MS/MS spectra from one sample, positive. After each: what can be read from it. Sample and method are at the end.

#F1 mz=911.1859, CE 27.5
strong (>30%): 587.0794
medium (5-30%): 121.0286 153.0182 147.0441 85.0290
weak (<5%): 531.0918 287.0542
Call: Ion formula probably C42H39O23+.

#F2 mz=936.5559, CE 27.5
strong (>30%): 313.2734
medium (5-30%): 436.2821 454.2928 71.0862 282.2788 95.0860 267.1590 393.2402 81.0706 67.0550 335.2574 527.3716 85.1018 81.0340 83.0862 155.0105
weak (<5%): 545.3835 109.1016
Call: By mass alone: 95.0860 C7H11+, 85.1018 C6H13+, 81.0340 C5H5O+.

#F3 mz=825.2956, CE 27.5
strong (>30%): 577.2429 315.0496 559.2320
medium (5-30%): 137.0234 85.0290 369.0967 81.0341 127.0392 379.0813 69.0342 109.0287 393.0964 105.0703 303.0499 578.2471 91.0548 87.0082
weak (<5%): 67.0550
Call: By mass alone: 127.0392 C6H7O3+, 109.0287 C6H5O2+, 105.0703 C8H9+, 91.0548 C7H7+, 87.0082 C3H3O3+, 85.0290 C4H5O2+.

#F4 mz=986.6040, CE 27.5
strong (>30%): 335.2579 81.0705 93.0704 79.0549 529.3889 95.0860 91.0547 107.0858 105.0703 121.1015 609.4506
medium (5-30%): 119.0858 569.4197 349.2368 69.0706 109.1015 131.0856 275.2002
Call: By mass alone: 131.0856 C10H11+, 121.1015 C9H13+, 119.0858 C9H11+, 109.1015 C8H13+, 107.0858 C8H11+, 105.0703 C8H9+, 95.0860 C7H11+, 93.0704 C7H9+, 91.0547 C7H7+.

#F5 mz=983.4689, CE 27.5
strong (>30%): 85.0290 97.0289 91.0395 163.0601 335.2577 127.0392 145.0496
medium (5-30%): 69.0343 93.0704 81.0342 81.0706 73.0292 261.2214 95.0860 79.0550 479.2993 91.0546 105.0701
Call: By mass alone: 163.0601 C6H11O5+, 145.0496 C6H9O4+, 127.0392 C6H7O3+, 105.0701 C8H9+, 97.0289 C5H5O2+, 95.0860 C7H11+, 93.0704 C7H9+, 91.0546 C7H7+, 91.0395 C3H7O3+, 85.0290 C4H5O2+.

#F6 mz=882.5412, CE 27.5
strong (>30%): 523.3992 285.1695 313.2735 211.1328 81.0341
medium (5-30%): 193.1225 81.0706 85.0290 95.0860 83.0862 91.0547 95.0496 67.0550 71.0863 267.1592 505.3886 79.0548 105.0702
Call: C43H80NO17+; most likely C43H76O17 as [M+NH4]+. No structure assigned. Estimated probability 0.81.
Assigned peaks: 67.0550 C5H7+; 71.0863 C5H11+; 79.0548 C6H7+; 81.0341 C5H5O+; 81.0706 C6H9+; 83.0862 C6H11+; 85.0290 C4H5O2+; 91.0547 C7H7+; 95.0496 C6H7O+; 95.0860 C7H11+; 105.0702 C8H9+; 193.1225 C12H17O2+; 211.1328 C12H19O3+; 267.1592 C15H23O4+; 285.1695 C15H25O5+; 313.2735 C19H37O3+; 505.3886 C31H53O5+; 523.3992 C31H55O6+

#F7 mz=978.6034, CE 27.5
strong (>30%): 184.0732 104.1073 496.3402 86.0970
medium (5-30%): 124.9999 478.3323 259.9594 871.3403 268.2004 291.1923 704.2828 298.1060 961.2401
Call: By mass alone: 104.1073 C5H14NO+, 86.0970 C5H12N+.

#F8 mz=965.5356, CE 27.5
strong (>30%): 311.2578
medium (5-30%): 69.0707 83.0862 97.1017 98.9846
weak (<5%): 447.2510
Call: Ion formula probably C44H87O18P2+. Estimated probability 0.69.
Assigned peaks: 69.0707 C5H9+; 83.0862 C6H11+; 97.1017 C7H13+; 98.9846 H4O4P+; 311.2578 C19H35O3+; 447.2510 C22H40O7P+

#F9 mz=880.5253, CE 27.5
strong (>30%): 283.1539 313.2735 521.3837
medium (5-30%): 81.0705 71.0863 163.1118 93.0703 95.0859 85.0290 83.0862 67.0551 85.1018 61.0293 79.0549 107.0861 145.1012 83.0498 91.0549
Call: C43H78NO17+; most likely C43H74O17 as [M+NH4]+. No structure assigned. Estimated probability 0.77.
Assigned peaks: 61.0293 C2H5O2+; 67.0551 C5H7+; 71.0863 C5H11+; 79.0549 C6H7+; 81.0705 C6H9+; 83.0498 C5H7O+; 83.0862 C6H11+; 85.0290 C4H5O2+; 85.1018 C6H13+; 91.0549 C7H7+; 93.0703 C7H9+; 95.0859 C7H11+; 107.0861 C8H11+; 145.1012 C11H13+; 163.1118 C11H15O+; 283.1539 C15H23O5+; 313.2735 C19H37O3+; 521.3837 C31H53O6+

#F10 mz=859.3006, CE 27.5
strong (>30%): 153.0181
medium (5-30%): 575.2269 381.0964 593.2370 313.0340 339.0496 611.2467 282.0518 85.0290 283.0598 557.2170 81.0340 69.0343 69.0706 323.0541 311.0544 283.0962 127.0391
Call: By mass alone: 127.0391 C6H7O3+, 85.0290 C4H5O2+, 81.0340 C5H5O+.

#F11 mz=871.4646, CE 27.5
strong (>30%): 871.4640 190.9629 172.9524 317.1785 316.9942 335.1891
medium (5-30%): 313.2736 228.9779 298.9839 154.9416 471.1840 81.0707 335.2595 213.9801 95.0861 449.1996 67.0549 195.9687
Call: By mass alone: 95.0861 C7H11+.

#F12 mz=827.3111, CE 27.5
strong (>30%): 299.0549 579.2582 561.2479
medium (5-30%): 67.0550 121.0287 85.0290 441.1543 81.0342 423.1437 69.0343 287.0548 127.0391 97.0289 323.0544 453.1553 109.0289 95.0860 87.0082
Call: By mass alone: 127.0391 C6H7O3+, 109.0289 C6H5O2+, 97.0289 C5H5O2+, 95.0860 C7H11+, 87.0082 C3H3O3+, 85.0290 C4H5O2+.

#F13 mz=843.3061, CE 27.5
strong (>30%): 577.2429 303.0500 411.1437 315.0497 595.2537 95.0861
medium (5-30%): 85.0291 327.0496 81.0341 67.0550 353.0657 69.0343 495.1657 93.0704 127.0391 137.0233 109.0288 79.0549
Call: By mass alone: 127.0391 C6H7O3+, 109.0288 C6H5O2+, 95.0861 C7H11+, 93.0704 C7H9+, 81.0341 C5H5O+.

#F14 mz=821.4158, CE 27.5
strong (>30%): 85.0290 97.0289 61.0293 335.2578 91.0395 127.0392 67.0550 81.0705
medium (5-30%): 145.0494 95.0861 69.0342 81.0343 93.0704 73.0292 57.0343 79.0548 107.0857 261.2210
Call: Ion formula probably C39H65O18+. Estimated probability 0.56.
Assigned peaks: 57.0343 C3H5O+; 61.0293 C2H5O2+; 67.0550 C5H7+; 69.0342 C4H5O+; 73.0292 C3H5O2+; 79.0548 C6H7+; 81.0343 C5H5O+; 81.0705 C6H9+; 85.0290 C4H5O2+; 91.0395 C3H7O3+; 93.0704 C7H9+; 95.0861 C7H11+; 97.0289 C5H5O2+; 107.0857 C8H11+; 127.0392 C6H7O3+; 145.0494 C6H9O4+; 261.2210 C18H29O+; 335.2578 C21H35O3+

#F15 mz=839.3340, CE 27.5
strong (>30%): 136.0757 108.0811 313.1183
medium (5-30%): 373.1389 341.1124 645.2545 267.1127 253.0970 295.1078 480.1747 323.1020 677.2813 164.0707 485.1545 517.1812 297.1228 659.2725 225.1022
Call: Mass differences fit C6H10O5 to 677.2813, C6H12O6 to 659.2725. By mass alone: 136.0757 C8H10NO+, 108.0811 C7H10N+.

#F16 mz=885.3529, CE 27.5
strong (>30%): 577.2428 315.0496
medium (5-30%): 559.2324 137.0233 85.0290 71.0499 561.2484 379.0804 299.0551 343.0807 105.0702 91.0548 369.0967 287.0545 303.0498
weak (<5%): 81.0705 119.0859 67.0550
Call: By mass alone: 105.0702 C8H9+, 91.0548 C7H7+, 85.0290 C4H5O2+.

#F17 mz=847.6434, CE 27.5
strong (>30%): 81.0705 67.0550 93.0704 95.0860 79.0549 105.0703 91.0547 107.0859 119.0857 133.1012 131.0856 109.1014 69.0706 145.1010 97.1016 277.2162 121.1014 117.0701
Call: By mass alone: 145.1010 C11H13+, 133.1012 C10H13+, 131.0856 C10H11+, 121.1014 C9H13+, 119.0857 C9H11+, 117.0701 C9H9+, 109.1014 C8H13+, 107.0859 C8H11+, 105.0703 C8H9+, 97.1016 C7H13+, 95.0860 C7H11+, 93.0704 C7H9+, 91.0547 C7H7+, 81.0705 C6H9+.

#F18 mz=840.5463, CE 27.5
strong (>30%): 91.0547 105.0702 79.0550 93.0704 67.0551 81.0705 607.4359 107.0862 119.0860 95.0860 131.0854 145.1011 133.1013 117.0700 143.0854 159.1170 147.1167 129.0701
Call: By mass alone: 159.1170 C12H15+, 147.1167 C11H15+, 145.1011 C11H13+, 143.0854 C11H11+, 133.1013 C10H13+, 131.0854 C10H11+, 129.0701 C10H9+, 119.0860 C9H11+, 117.0700 C9H9+, 107.0862 C8H11+, 105.0702 C8H9+, 95.0860 C7H11+, 93.0704 C7H9+, 91.0547 C7H7+, 81.0705 C6H9+.

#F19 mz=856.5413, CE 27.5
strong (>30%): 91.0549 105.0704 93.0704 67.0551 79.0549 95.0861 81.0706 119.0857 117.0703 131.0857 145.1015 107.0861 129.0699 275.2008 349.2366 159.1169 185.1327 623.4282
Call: By mass alone: 159.1169 C12H15+, 145.1015 C11H13+, 131.0857 C10H11+, 129.0699 C10H9+, 119.0857 C9H11+, 117.0703 C9H9+, 107.0861 C8H11+, 105.0704 C8H9+, 95.0861 C7H11+, 93.0704 C7H9+, 91.0549 C7H7+.

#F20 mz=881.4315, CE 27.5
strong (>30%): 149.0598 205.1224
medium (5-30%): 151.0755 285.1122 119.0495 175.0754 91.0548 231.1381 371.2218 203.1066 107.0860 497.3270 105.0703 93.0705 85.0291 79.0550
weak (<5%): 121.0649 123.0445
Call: By mass alone: 107.0860 C8H11+, 105.0703 C8H9+, 91.0548 C7H7+.

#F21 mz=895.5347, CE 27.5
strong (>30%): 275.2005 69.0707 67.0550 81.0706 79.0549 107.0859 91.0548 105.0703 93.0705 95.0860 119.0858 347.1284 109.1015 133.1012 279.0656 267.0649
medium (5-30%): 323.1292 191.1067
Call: By mass alone: 133.1012 C10H13+, 119.0858 C9H11+, 109.1015 C8H13+, 107.0859 C8H11+, 105.0703 C8H9+, 95.0860 C7H11+, 93.0705 C7H9+, 91.0548 C7H7+.

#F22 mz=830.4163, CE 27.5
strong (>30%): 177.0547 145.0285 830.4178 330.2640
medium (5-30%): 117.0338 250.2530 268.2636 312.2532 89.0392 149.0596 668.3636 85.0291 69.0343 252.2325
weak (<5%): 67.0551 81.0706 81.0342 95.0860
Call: Ion formula probably C40H64NO17+. Estimated probability 0.57.
Assigned peaks: 67.0551 C5H7+; 69.0343 C4H5O+; 81.0342 C5H5O+; 81.0706 C6H9+; 85.0291 C4H5O2+; 89.0392 C7H5+; 95.0860 C7H11+; 117.0338 C8H5O+; 145.0285 C9H5O2+; 149.0596 C9H9O2+; 177.0547 C10H9O3+; 250.2530 C17H32N+; 252.2325 C16H30NO+; 268.2636 C17H34NO+; 312.2532 C18H34NO3+; 330.2640 C18H36NO4+; 668.3636 C34H54NO12+; 830.4178 precursor

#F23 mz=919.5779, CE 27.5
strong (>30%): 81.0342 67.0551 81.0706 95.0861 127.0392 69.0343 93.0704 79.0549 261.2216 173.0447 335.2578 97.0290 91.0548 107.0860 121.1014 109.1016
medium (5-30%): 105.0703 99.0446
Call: By mass alone: 173.0447 C7H9O5+, 127.0392 C6H7O3+, 121.1014 C9H13+, 109.1016 C8H13+, 107.0860 C8H11+, 105.0703 C8H9+, 99.0446 C5H7O2+, 97.0290 C5H5O2+, 95.0861 C7H11+, 93.0704 C7H9+, 91.0548 C7H7+.

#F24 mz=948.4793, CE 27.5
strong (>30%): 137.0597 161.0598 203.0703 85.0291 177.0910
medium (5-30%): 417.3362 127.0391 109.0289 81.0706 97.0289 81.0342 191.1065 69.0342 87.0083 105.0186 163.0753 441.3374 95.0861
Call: Ion formula probably C45H74NO20+. Estimated probability 0.83.
Assigned peaks: 69.0342 C4H5O+; 81.0342 C5H5O+; 81.0706 C6H9+; 85.0291 C4H5O2+; 87.0083 C3H3O3+; 95.0861 C7H11+; 97.0289 C5H5O2+; 105.0186 C3H5O4+; 109.0289 C6H5O2+; 127.0391 C6H7O3+; 137.0597 C8H9O2+; 161.0598 C10H9O2+; 163.0753 C10H11O2+; 177.0910 C11H13O2+; 191.1065 C12H15O2+; 203.0703 C12H11O3+; 417.3362 C27H45O3+; 441.3374 C29H45O3+

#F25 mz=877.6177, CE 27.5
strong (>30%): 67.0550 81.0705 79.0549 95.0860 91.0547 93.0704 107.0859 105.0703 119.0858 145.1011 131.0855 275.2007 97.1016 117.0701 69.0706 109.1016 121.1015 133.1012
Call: By mass alone: 145.1011 C11H13+, 133.1012 C10H13+, 131.0855 C10H11+, 121.1015 C9H13+, 119.0858 C9H11+, 117.0701 C9H9+, 109.1016 C8H13+, 107.0859 C8H11+, 105.0703 C8H9+, 97.1016 C7H13+, 95.0860 C7H11+, 93.0704 C7H9+, 91.0547 C7H7+.

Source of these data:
Species named by the depositors: Morus alba
Instrument: Q Exactive
Project: Reference metabolome of Morus alba, several tissues, redundant spectra removed
